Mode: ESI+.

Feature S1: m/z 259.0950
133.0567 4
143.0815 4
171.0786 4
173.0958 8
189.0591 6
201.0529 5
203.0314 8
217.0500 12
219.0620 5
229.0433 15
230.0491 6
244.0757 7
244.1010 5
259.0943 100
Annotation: Composition C15H15O4+; not identified further. Elutes at 3.2 min.

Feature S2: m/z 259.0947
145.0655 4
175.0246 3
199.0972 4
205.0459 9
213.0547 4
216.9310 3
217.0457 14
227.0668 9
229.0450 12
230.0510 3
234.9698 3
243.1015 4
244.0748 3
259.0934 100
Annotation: Likely formula C15H14O4 ([M+H]+, ion C15H15O4+). Elutes at 3.2 min.

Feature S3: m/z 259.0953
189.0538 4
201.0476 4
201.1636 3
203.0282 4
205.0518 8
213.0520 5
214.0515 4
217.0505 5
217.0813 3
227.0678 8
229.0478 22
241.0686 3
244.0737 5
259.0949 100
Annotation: Likely formula C15H14O4 ([M+H]+, ion C15H15O4+). Elutes at 3.2 min.

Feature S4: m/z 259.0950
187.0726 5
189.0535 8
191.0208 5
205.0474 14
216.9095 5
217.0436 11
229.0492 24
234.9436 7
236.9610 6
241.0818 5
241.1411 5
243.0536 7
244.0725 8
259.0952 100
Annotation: Likely formula C15H14O4 ([M+H]+, ion C15H15O4+). Elutes at 3.3 min.

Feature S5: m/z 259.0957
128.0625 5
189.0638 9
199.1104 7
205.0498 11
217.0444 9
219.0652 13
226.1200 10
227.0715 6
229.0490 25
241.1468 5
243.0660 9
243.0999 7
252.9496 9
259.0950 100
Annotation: Tentative composition C15H15O4+. Elutes at 3.3 min.

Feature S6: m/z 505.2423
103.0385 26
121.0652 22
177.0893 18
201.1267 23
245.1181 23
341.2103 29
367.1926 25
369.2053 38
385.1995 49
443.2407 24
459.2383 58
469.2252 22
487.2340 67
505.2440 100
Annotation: Composition C27H37O9+; not identified further. Estimated probability 0.90. Elutes at 3.3 min.
Assigned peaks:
103.0385: C4H7O3+
121.0652: C8H9O+
177.0893: C11H13O2+
201.1267: C14H17O+
341.2103: C22H29O3+
367.1926: C16H31O9+
369.2053: C23H29O4+
385.1995: C23H29O5+
443.2407: C26H35O6+
505.2440: precursor

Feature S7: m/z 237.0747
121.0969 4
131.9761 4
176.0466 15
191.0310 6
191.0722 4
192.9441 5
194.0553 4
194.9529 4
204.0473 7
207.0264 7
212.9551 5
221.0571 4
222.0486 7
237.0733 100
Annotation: Likely formula C12H12O5 ([M+H]+, ion C12H13O5+). Elutes at 3.3 min.

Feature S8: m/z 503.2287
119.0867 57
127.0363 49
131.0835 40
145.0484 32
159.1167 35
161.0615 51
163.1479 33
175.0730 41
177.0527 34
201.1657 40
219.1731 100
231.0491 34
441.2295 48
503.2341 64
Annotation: By mass alone: 163.1479 C12H19+, 159.1167 C12H15+. Elutes at 3.4 min.

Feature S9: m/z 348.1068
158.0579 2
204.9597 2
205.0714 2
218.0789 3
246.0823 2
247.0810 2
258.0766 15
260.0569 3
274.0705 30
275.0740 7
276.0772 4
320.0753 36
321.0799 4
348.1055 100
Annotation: Tentative composition C17H18NO7+. Another ion of the same compound would help confirm this. Estimated probability 0.53. Elutes at 3.4 min.
Assigned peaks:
158.0579: C10H8NO+
218.0789: C12H12NO3+
274.0705: C14H12NO5+
320.0753: C15H14NO7+
348.1055: precursor

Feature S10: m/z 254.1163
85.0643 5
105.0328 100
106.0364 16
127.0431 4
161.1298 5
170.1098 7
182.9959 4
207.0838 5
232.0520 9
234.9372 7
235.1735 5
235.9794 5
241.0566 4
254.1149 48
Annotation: Tentative composition C16H16NO2+. Estimated probability 0.81. Elutes at 3.4 min.
Assigned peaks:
85.0643: C5H9O+
105.0328: C7H5O+
254.1149: precursor

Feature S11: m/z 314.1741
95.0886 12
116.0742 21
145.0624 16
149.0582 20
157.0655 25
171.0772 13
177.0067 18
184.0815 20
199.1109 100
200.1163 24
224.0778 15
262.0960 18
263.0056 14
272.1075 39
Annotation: Tentative composition C19H24NO3+. Much of the strong signal is not assigned to this ion. Elutes at 3.4 min.

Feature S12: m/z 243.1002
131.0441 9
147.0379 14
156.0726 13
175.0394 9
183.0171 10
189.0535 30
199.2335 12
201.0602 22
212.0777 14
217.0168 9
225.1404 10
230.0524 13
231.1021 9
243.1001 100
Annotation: Tentative composition C15H15O3+. Elutes at 3.4 min.

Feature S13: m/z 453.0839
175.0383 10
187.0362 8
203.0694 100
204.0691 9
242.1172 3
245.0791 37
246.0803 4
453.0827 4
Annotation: Candidate ion formulas, none certain: C21H22KN2O5S+ (100% of fragment height). Elutes at 3.5 min.

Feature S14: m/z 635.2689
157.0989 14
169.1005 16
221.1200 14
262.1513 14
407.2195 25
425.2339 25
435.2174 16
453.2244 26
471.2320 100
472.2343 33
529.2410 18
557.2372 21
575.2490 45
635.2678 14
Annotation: Neutral losses: C2H4O2 to 575.2490. By mass alone: 169.1005 C13H13+. Elutes at 3.5 min.

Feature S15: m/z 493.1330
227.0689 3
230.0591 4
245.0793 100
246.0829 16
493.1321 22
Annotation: Tentative composition C23H25O12+. Another ion of the same compound would help confirm this. Estimated probability 0.59. Elutes at 3.7 min.
Assigned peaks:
245.0793: C14H13O4+
493.1321: precursor

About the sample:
Organism or sample type: Citrus sinensis
Instrument: maXis 4G
Preparation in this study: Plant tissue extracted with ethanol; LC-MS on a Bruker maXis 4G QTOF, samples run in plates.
Hlb disease rating: 3
Health: Sick
Genotype: rootstock: Sour Orange
Material: Roots
Strain: Parson Brown
Dataset: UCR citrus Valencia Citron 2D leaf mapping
